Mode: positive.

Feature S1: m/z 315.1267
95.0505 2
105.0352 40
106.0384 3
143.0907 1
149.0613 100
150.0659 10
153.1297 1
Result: Likely Diethylene glycol dibenzoate, O=C(OCCOCCOC(=O)c1ccccc1)c1ccccc1 or a close isomer (C18H18O5, [M+H]+). Estimated probability 0.89. Elutes at 427 s.
Fragment ions: 105.0352 = C7H5O+ | 149.0613 = C9H9O2+
Structure candidates for C18H18O5 [M+H]+, most likely first: Diethylene glycol dibenzoate, O=C(OCCOCCOC(=O)c1ccccc1)c1ccccc1 0.45 | not listed 0.55

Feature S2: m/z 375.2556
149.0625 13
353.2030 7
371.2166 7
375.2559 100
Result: Best ion formula, uncertain: C21H36NaO4+. Another ion of the same compound would help confirm this. Elutes at 429 s.

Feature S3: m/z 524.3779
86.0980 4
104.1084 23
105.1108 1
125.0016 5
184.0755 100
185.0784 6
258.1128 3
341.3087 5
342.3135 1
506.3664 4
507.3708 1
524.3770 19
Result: Ion formula C26H55NO7P+; adduct and structure open. This scan alone may not settle the call. Estimated probability 0.97. Elutes at 429 s.
Fragment ions: 104.1084 = C5H14NO+ | 125.0016 = C2H6O4P+ | 341.3087 = C21H41O3+ | 506.3664 = C26H53NO6P+ (H2O lost) | 524.3770 = precursor

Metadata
Source: Homo sapiens
Acquired on: maXis
Preparation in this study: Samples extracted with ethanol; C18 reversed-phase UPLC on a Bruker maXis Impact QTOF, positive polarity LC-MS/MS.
Clinical group: healthy late preterm infant
Method: C18 RP-UPLC maXis Impact positive mode
Material: feces
MassIVE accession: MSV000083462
